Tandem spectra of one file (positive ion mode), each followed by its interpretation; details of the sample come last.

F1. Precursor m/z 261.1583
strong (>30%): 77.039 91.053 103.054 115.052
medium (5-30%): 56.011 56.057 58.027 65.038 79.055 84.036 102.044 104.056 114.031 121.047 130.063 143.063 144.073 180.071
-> Likely formula C15H20N2O2 ([M+H]+, ion C15H21N2O2+). A better scan would help confirm this. Observed at 1.6 min.
Peaks:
130.063: C9H8N+
115.052: C9H7+
103.054: C8H7+
91.053: C7H7+
79.055: C6H7+
77.039: C6H5+
65.038: C5H5+
58.027: C2H4NO+

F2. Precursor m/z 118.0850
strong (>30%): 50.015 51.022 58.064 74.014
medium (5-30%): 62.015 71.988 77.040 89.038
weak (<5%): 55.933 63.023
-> Best ion formula, uncertain: C5H12NO2+. Likely class: Carboxylic acids and derivatives. Observed at 1.6 min.
Peaks:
58.064: C3H8N+ (loss of C2H4O2)
51.022: C4H3+ (loss of CH9NO2)

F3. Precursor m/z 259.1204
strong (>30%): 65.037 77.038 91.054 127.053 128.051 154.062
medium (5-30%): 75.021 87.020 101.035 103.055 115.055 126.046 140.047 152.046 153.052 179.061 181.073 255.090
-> Likely formula C18H14N2 ([M+H]+, ion C18H15N2+). A better scan would help confirm this. Observed at 1.6 min.
Possible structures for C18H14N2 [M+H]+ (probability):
1-benzyl-9H-pyrido[3,4-b]indole, c1ccc(Cc2nccc3c2[nH]c2ccccc23)cc1 (0.07)
Marinoquinoline C, c1ccc(Cc2nc3ccccc3c3cc[nH]c23)cc1 (0.03)
not listed (0.90)
Peaks:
179.061: C12H7N2+ (loss of C6H8)
127.053: C10H7+
115.055: C9H7+
103.055: C8H7+
91.054: C7H7+
77.038: C6H5+
65.037: C5H5+

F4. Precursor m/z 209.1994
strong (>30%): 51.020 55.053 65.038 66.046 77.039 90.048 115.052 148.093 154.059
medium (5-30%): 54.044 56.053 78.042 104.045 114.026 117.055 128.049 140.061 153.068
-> The ion is C13H25N2+. A better scan would help confirm this. Much of the strong signal is not assigned to this ion. Observed at 1.6 min.

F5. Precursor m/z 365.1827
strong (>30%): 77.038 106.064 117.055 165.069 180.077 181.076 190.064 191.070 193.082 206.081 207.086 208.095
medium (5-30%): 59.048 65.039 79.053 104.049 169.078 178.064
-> Likely formula C22H24N2O3 ([M+H]+, ion C22H25N2O3+). A better scan would help confirm this. Observed at 1.7 min.
Peaks:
208.095: C11H14NO3+
206.081: C11H12NO3+
191.070: C11H11O3+
190.064: C14H8N+
181.076: C12H9N2+
178.064: C13H8N+
165.069: C13H9+
117.055: C5H9O3+
106.064: C7H8N+
104.049: C7H6N+
79.053: C6H7+
77.038: C6H5+
65.039: C5H5+
59.048: C3H7O+

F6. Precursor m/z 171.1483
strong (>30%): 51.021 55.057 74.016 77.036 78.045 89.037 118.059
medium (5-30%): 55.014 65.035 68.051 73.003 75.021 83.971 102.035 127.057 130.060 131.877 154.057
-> Best ion formula, uncertain: C9H19N2O+. A better scan would help confirm this. Much of the strong signal is not assigned to this ion. Observed at 1.7 min.

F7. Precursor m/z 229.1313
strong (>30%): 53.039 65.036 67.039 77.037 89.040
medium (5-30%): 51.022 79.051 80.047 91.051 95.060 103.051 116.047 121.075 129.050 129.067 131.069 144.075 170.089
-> Best ion formula, uncertain: C14H17N2O+. A better scan would help confirm this. Much of the strong signal is not assigned to this ion. Observed at 1.7 min.

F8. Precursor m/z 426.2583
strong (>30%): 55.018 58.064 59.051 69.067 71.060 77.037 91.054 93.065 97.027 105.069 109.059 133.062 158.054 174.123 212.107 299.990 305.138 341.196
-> Small ions: 91.054 C7H7+, 71.060 C3H7N2+, 58.064 C3H8N+, 55.018 C3H3O+. Possible markers: 91.054 (benzyl or tropylium). Observed at 1.7 min.

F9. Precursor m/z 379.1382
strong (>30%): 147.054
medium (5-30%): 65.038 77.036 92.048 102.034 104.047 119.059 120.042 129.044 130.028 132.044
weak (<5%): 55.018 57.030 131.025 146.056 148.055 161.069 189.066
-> Best ion formula, uncertain: C20H19N4O4+. Observed at 1.7 min.
Peaks:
147.054: C8H7N2O+
132.044: C8H6NO+
129.044: C8H5N2+
119.059: C7H7N2+
102.034: C7H4N+
92.048: C6H6N+
65.038: C5H5+

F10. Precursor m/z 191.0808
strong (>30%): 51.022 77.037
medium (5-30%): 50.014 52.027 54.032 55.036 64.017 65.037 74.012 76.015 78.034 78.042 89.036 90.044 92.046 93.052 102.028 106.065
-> Likely formula C10H10N2O2 ([M+H]+, ion C10H11N2O2+). A better scan would help confirm this. Observed at 1.7 min.
Peaks:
106.065: C7H8N+ (loss of C3H3NO2)
78.034: C5H4N+
77.037: C6H5+
65.037: C5H5+
64.017: C4H2N+
51.022: C4H3+

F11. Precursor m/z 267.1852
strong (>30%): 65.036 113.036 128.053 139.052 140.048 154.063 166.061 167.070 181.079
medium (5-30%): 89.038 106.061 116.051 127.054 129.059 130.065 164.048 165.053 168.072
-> Probably not a sample metabolite as such: calcium adduct ion, CaC14H29NO+. Observed at 1.7 min.

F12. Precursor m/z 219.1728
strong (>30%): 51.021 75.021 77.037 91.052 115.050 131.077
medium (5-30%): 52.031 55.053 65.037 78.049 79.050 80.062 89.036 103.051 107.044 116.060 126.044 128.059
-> Best ion formula, uncertain: C15H23O+. A better scan would help confirm this. Much of the strong signal is not assigned to this ion. Observed at 1.8 min.

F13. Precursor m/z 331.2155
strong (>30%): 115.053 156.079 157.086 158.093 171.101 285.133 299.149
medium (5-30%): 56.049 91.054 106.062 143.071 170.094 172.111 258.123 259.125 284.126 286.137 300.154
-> Best ion formula, uncertain: C23H27N2+. A better scan would help confirm this. Much of the strong signal is not assigned to this ion. Observed at 1.8 min.

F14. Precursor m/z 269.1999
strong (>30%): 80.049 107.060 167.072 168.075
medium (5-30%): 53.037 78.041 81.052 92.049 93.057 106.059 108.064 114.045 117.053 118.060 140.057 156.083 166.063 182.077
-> Likely formula C18H24N2 ([M+H]+, ion C18H25N2+). A better scan would help confirm this. Observed at 1.9 min.
Possible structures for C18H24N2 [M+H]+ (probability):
6PPD, CC(C)CC(C)Nc1ccc(Nc2ccccc2)cc1 (0.22)
4-N-hexan-2-yl-1-N-phenylbenzene-1,4-diamine, CCCCC(C)Nc1ccc(Nc2ccccc2)cc1 (0.11)
not listed (0.67)
Peaks:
107.060: C6H7N2+
92.049: C6H6N+
80.049: C5H6N+
53.037: C4H5+

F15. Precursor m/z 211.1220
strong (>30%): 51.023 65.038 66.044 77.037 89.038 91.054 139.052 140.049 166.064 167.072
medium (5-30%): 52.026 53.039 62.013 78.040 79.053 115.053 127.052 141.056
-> Likely formula C14H14N2 ([M+H]+, ion C14H15N2+). Observed at 1.9 min.
Possible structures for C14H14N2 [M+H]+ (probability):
N,N-diphenylaziridin-1-amine, c1ccc(N(c2ccccc2)N2CC2)cc1 (0.07)
2-ethenyl-1,1-diphenylhydrazine, C=CNN(c1ccccc1)c1ccccc1 (0.05)
not listed (0.88)
Peaks:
166.064: C12H8N+ (loss of C2H7N)
140.049: C10H6N+ (loss of C4H9N)
127.052: C10H7+ (loss of C4H8N2)
115.053: C9H7+ (loss of C5H8N2)
91.054: C7H7+
89.038: C7H5+
79.053: C6H7+
77.037: C6H5+
65.038: C5H5+
53.039: C4H5+
51.023: C4H3+

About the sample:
Source: Antarctic bacteria
Instrument: Agilent QTOF
Project: Genomic and metabolomic analysis of Antarctic bacteria revealed culture and elicitation conditions for the production of antimicrobial compounds
Tags: Metabolome, Antarctic, Bacteria
